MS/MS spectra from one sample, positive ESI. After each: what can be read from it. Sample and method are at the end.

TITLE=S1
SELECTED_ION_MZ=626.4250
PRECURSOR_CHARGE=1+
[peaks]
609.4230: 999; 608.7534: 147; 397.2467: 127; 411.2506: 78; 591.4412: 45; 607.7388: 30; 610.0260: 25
The ion is C34H60NO9+. This scan alone may not settle the call. Confidence 0.95. Observed at 8.6 min.
Annotated peaks: m/z 609.4230 C34H59NO8+•

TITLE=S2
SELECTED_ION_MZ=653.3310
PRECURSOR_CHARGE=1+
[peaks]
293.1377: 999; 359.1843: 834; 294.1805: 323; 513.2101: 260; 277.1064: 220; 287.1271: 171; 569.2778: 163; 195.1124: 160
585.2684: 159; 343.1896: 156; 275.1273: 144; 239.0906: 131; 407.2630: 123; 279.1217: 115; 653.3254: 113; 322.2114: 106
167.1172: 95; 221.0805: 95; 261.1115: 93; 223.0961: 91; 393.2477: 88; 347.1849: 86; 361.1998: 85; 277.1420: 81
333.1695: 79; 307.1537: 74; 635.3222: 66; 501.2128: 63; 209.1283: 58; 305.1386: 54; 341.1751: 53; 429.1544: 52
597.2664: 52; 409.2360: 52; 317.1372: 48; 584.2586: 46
Ion formula probably C33H50N4NaO6S+. This scan alone may not settle the call. Confidence 0.65. Observed at 8.6 min.
Annotated peaks: m/z 653.3254 precursor | m/z 635.3222 C33H48N4NaO5S+ loss of H2O | m/z 585.2684 C28H42N4NaO6S+ loss of C5H8 | m/z 501.2128 C23H34N4NaO5S+ | m/z 429.1544 C19H26N4NaO4S+ | m/z 322.2114 C17H28N3O3+ | m/z 294.1805 C15H24N3O3+ | m/z 223.0961 C12H15O4+ | m/z 221.0805 C12H13O4+ | m/z 209.1283 C11H17N2O2+ | m/z 195.1124 C10H15N2O2+ | m/z 167.1172 C9H15N2O+
Candidates for C33H50N4O6S [M+Na]+, with the chance of each: 25% Remikiren, CC(C)(C)S(=O)(=O)CC(Cc1ccccc1)C(=O)NC(Cc1cnc[nH]1)C(=O)NC(CC1CCCCC1)C(O)C(O)C1CC1 | 75% not listed

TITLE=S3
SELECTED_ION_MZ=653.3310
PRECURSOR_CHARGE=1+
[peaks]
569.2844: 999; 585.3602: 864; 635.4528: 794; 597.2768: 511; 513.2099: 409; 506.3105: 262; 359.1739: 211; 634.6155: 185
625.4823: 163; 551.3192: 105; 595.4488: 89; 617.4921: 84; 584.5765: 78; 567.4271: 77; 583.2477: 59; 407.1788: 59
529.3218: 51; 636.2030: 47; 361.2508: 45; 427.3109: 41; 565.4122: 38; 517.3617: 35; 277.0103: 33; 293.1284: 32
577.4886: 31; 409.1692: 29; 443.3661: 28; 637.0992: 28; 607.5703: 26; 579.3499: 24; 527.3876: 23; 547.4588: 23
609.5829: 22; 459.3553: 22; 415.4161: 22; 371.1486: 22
Ion formula probably C33H50N4NaO6S+. This scan alone may not settle the call. Observed at 8.6 min.

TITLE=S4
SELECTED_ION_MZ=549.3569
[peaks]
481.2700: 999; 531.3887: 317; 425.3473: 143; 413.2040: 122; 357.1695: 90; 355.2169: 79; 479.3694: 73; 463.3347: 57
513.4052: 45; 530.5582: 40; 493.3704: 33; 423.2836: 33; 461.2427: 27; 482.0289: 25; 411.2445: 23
Ion formula probably C36H45N4O+. This scan alone may not settle the call. Much of the strong signal is not assigned to this ion. Observed at 8.7 min.

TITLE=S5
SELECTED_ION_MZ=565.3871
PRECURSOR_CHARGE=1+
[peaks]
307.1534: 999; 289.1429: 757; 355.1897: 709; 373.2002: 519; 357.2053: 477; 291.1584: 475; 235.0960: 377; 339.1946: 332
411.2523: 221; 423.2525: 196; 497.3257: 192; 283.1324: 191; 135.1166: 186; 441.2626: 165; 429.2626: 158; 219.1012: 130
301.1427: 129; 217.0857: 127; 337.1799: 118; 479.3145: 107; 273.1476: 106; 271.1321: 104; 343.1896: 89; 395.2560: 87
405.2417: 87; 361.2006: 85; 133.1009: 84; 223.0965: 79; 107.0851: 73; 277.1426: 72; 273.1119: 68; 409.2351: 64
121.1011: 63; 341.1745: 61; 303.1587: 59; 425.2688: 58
Ion formula probably C36H53O5+. Confidence 0.88. Observed at 8.7 min.
Annotated peaks: m/z 497.3257 C31H45O5+ loss of C5H8 | m/z 479.3145 C31H43O4+ loss of C5H10O | m/z 441.2626 C27H37O5+ | m/z 429.2626 C26H37O5+ | m/z 425.2688 C27H37O4+ | m/z 423.2525 C27H35O4+ | m/z 411.2523 C26H35O4+ | m/z 409.2351 C26H33O4+ | m/z 405.2417 C27H33O3+ | m/z 395.2560 C26H35O3+ | m/z 373.2002 C22H29O5+ | m/z 361.2006 C21H29O5+ | m/z 357.2053 C22H29O4+ | m/z 355.1897 C22H27O4+ | m/z 343.1896 C21H27O4+ | m/z 341.1745 C21H25O4+ | m/z 339.1946 C22H27O3+ | m/z 337.1799 C22H25O3+ | m/z 307.1534 C17H23O5+ | m/z 303.1587 C18H23O4+ | m/z 301.1427 C18H21O4+ | m/z 291.1584 C17H23O4+ | m/z 289.1429 C17H21O4+ | m/z 283.1324 C18H19O3+ | m/z 277.1426 C16H21O4+ | m/z 273.1476 C17H21O3+ | m/z 273.1119 C16H17O4+ | m/z 271.1321 C17H19O3+ | m/z 235.0960 C13H15O4+ | m/z 223.0965 C12H15O4+ | m/z 219.1012 C13H15O3+ | m/z 217.0857 C13H13O3+ | m/z 135.1166 C10H15+ | m/z 133.1009 C10H13+ | m/z 121.1011 C9H13+ | m/z 107.0851 C8H11+

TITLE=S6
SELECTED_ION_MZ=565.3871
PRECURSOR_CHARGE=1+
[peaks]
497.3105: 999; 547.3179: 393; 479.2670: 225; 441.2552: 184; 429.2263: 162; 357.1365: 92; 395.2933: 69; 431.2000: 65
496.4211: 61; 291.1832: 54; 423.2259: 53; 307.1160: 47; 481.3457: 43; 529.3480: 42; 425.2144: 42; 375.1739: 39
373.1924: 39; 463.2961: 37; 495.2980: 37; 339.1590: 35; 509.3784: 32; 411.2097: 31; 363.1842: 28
Ion formula probably C36H53O5+. This scan alone may not settle the call. Much of the strong signal is not assigned to this ion. Observed at 8.7 min.

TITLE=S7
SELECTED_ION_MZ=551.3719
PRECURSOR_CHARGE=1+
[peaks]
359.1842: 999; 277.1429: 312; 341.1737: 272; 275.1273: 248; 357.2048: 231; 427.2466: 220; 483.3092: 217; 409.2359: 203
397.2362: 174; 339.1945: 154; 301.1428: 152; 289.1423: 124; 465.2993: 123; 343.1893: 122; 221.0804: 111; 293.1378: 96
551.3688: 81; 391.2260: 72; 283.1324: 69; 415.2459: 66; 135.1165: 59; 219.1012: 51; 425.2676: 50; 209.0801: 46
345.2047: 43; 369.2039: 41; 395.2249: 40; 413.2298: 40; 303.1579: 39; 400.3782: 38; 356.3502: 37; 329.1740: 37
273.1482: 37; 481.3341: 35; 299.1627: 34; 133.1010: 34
Likely formula C35H50O5 ([M+H]+, ion C35H51O5+). Confidence 0.73. Observed at 8.7 min.
Annotated peaks: m/z 551.3688 precursor | m/z 483.3092 C30H43O5+ loss of C5H8 | m/z 465.2993 C30H41O4+ loss of C5H10O | m/z 427.2466 C26H35O5+ | m/z 425.2676 C27H37O4+ | m/z 415.2459 C25H35O5+ | m/z 413.2298 C25H33O5+ | m/z 409.2359 C26H33O4+ | m/z 397.2362 C25H33O4+ | m/z 391.2260 C26H31O3+ | m/z 369.2039 C23H29O4+ | m/z 359.1842 C21H27O5+ | m/z 357.2048 C22H29O4+ | m/z 345.2047 C21H29O4+ | m/z 343.1893 C21H27O4+ | m/z 341.1737 C21H25O4+ | m/z 339.1945 C22H27O3+ | m/z 301.1428 C18H21O4+ | m/z 293.1378 C16H21O5+ | m/z 289.1423 C17H21O4+ | m/z 283.1324 C18H19O3+ | m/z 277.1429 C16H21O4+ | m/z 275.1273 C16H19O4+ | m/z 221.0804 C12H13O4+ | m/z 219.1012 C13H15O3+ | m/z 209.0801 C11H13O4+ | m/z 135.1165 C10H15+

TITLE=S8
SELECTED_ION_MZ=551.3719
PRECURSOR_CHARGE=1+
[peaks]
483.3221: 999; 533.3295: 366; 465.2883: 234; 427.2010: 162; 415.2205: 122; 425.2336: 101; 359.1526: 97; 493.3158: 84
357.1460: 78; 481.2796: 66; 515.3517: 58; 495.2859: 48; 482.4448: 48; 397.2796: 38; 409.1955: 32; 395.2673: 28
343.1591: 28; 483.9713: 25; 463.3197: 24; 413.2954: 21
Ion formula probably C35H51O5+. This scan alone may not settle the call. Observed at 8.7 min.

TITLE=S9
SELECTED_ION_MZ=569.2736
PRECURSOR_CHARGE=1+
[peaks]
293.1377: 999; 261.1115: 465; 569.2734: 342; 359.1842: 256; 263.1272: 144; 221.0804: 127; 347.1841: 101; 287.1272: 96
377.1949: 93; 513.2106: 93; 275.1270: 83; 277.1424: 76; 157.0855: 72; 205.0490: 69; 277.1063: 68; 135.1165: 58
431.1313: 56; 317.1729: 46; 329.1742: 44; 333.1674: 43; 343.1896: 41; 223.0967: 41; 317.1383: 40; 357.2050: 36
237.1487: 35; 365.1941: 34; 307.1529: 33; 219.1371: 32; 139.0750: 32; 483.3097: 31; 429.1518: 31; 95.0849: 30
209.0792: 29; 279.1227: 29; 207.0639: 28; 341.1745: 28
Formula candidates: C32H41O9+ 0.73. If right, neutral C32H40O9, [M+H]+. If C32H41O9+: fragments: 513.2106 C28H33O9+, 431.1313 C22H23O9+, 377.1949 C21H29O6+, 359.1842 C21H27O5+, 347.1841 C20H27O5+, 343.1896 C21H27O4+, 329.1742 C20H25O4+, 317.1729 C19H25O4+, 293.1377 C16H21O5+, 287.1272 C17H19O4+, 277.1424 C16H21O4+, 277.1063 C15H17O5+, 275.1270 C16H19O4+, 263.1272 C15H19O4+, 261.1115 C15H17O4+, 223.0967 C12H15O4+, 221.0804 C12H13O4+, 205.0490 C11H9O4+, 157.0855 C8H13O3+, 135.1165 C10H15+. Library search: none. Observed at 8.7 min.

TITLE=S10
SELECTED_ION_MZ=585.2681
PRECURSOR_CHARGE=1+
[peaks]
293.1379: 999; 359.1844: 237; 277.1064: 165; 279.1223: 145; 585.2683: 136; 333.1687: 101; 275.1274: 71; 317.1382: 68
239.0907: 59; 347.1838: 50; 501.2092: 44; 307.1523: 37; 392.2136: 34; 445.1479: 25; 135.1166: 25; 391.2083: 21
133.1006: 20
Possibly a dimer of the ion at 293.1379. Formula candidates: C32H41O10+ 0.81. If C32H41O10+: peaks explained: 501.2092 C27H33O9+, 359.1844 C21H27O5+, 347.1838 C20H27O5+, 333.1687 C19H25O5+, 317.1382 C18H21O5+, 293.1379 C16H21O5+, 279.1223 C15H19O5+, 277.1064 C15H17O5+, 275.1274 C16H19O4+, 239.0907 C12H15O5+. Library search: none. Observed at 8.7 min.

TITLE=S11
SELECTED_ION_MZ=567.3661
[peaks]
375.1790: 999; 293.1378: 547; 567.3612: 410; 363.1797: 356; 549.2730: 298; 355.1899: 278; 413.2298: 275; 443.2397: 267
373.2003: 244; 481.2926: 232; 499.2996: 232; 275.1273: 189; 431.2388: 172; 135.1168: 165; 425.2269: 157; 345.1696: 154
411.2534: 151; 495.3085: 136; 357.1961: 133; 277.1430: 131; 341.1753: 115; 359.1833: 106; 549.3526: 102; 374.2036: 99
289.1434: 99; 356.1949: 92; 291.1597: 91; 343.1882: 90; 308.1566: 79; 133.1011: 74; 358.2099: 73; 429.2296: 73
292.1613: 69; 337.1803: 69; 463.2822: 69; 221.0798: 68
Likely formula C35H50O6 ([M+H]+, ion C35H51O6+). Confidence 0.85. Observed at 8.7 min.
Annotated peaks: m/z 567.3612 precursor | m/z 495.3085 C31H43O5+ loss of C4H8O | m/z 481.2926 C30H41O5+ loss of C5H10O | m/z 463.2822 C30H39O4+ | m/z 413.2298 C25H33O5+ | m/z 411.2534 C26H35O4+ | m/z 375.1790 C21H27O6+ | m/z 373.2003 C22H29O5+ | m/z 363.1797 C20H27O6+ | m/z 359.1833 C21H27O5+ | m/z 355.1899 C22H27O4+ | m/z 345.1696 C20H25O5+ | m/z 343.1882 C21H27O4+ | m/z 341.1753 C21H25O4+ | m/z 337.1803 C22H25O3+ | m/z 293.1378 C16H21O5+ | m/z 289.1434 C17H21O4+ | m/z 277.1430 C16H21O4+ | m/z 275.1273 C16H19O4+ | m/z 221.0798 C12H13O4+ | m/z 135.1168 C10H15+ | m/z 133.1011 C10H13+

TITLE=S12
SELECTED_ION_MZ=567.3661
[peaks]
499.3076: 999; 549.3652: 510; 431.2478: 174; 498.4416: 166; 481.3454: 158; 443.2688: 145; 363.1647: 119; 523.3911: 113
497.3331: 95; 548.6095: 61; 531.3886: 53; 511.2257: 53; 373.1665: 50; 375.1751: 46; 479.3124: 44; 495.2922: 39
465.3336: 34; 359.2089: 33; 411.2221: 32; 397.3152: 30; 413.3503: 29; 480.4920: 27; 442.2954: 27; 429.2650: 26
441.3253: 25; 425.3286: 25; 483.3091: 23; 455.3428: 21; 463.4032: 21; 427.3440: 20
Ion formula probably C35H51O6+. This scan alone may not settle the call. Much of the strong signal is not assigned to this ion. Observed at 8.7 min.

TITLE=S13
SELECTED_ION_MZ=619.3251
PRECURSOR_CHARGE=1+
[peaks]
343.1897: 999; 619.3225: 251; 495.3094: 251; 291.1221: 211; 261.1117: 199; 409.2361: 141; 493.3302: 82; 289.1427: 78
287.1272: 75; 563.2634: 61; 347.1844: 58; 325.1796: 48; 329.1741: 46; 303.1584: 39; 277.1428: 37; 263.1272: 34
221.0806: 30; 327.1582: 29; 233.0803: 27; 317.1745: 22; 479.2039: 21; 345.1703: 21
Formula candidates: C37H47O8+ 0.66. If right, neutral C37H46O8, [M+H]+. If C37H47O8+: assigned ions: 563.2634 C33H39O8+, 495.3094 C31H43O5+, 409.2361 C26H33O4+, 347.1844 C20H27O5+, 343.1897 C21H27O4+, 329.1741 C20H25O4+, 325.1796 C21H25O3+, 291.1221 C16H19O5+, 289.1427 C17H21O4+, 287.1272 C17H19O4+, 261.1117 C15H17O4+. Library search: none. Observed at 8.7 min.

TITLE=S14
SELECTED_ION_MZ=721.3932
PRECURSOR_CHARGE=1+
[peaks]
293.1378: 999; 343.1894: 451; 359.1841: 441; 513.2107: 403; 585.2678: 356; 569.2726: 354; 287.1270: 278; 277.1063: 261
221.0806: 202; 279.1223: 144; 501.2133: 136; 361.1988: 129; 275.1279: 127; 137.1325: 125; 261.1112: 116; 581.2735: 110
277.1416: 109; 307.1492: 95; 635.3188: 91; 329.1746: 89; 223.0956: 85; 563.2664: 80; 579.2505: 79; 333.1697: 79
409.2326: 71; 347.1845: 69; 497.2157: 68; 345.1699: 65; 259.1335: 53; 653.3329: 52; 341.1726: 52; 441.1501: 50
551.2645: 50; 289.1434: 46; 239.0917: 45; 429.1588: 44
Ion formula probably C43H53N4O6+. This scan alone may not settle the call. Confidence 0.72. Observed at 8.7 min.
Annotated peaks: m/z 653.3329 C38H45N4O6+ loss of C5H8 | m/z 635.3188 C38H43N4O5+ loss of C5H10O | m/z 585.2678 C33H37N4O6+ | m/z 581.2735 C34H37N4O5+ | m/z 569.2726 C33H37N4O5+ | m/z 551.2645 C33H35N4O4+ | m/z 513.2107 C29H29N4O5+ | m/z 497.2157 C29H29N4O4+ | m/z 429.1588 C29H21N2O2+ | m/z 409.2326 C21H33N2O6+ | m/z 359.1841 C21H27O5+ | m/z 343.1894 C21H27O4+ | m/z 287.1270 C17H19O4+ | m/z 277.1063 C15H17O5+ | m/z 261.1112 C15H17O4+ | m/z 223.0956 C12H15O4+ | m/z 137.1325 C10H17+

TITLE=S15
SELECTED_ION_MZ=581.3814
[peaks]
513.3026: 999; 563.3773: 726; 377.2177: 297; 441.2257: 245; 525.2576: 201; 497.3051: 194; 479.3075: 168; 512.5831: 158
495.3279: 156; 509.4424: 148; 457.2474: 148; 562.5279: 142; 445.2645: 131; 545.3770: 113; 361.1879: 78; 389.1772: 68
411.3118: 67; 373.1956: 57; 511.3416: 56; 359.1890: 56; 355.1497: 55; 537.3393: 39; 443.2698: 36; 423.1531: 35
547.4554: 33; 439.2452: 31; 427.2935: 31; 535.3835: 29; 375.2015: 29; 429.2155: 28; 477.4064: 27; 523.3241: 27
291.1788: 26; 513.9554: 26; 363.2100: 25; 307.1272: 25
Ion formula probably C36H53O6+. This scan alone may not settle the call. Much of the strong signal is not assigned to this ion. Observed at 8.7 min.

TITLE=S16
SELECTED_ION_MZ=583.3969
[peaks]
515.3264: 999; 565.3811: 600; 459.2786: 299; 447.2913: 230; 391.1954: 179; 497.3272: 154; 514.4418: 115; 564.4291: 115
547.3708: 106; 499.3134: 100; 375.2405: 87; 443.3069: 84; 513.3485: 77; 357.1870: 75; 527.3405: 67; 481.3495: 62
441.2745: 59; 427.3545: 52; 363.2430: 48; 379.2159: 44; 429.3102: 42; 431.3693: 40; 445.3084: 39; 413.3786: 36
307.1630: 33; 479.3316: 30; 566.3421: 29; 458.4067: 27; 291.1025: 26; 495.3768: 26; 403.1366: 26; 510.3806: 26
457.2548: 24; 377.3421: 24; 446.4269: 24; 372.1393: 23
The ion is C36H55O6+. This scan alone may not settle the call. Much of the strong signal is not assigned to this ion. Observed at 8.8 min.

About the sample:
Source given for the study: soil microbial community
Instrument: LTQ Orbitrap Velos Pro
Material: arid grassland soil
Time: 180 min after wet-up
Method: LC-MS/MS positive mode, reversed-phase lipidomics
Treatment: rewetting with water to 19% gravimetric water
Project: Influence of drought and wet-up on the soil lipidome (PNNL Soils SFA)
